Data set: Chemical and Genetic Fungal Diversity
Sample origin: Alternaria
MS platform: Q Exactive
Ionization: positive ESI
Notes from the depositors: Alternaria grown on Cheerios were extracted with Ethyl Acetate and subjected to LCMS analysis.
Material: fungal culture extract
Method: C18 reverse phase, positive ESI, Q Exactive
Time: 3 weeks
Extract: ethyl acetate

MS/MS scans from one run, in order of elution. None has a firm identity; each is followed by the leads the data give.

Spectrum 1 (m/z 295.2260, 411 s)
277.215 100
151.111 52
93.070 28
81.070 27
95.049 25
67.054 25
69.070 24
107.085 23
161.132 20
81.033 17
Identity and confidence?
Tentatively the lipid FA 18:3;O (C18H30O3, [M+H]+).
Peak formulas, by exact mass: 277.215 = C18H29O2+ | 161.132 = C12H17+ | 151.111 = C10H15O+ | 107.085 = C8H11+ | 95.049 = C6H7O+ | 93.070 = C7H9+ | 81.070 = C6H9+ | 81.033 = C5H5O+ | 69.070 = C5H9+ | 67.054 = C5H7+

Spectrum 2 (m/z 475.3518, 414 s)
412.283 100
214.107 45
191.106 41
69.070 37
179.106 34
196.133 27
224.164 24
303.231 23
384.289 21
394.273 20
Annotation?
Neutral losses: C3H9NO2 to 384.289. Ranked ion formulas (unconfirmed): C28H47N2O4+ 0.77. The first would be C28H46N2O4 as [M+H]+. Assuming C28H47N2O4+: fragments: 412.283 C26H38NO3+, 394.273 C26H36NO2+, 384.289 C25H38NO2+, 303.231 C20H31O2+, 224.164 C13H22NO2+, 214.107 C10H16NO4+, 196.133 C11H18NO2+, 191.106 C12H15O2+, 179.106 C11H15O2+, 69.070 C5H9+. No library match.

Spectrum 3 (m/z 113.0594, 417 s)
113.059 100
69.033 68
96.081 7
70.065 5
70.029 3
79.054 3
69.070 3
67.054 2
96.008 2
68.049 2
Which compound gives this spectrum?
[M+H-H2O]+ of C6H10O3; best candidate, uncertain: (Hydroxyethyl)methacrylate, C=C(C)C(=O)OCCO.
Possible structures for C6H10O3 [M+H-H2O]+ (probability): (Hydroxyethyl)methacrylate, C=C(C)C(=O)OCCO, p=67% | something else, p=33%
Peak formulas, by exact mass: 113.059 = C6H9O2+ precursor | 69.070 = C5H9+ | 69.033 = C4H5O+
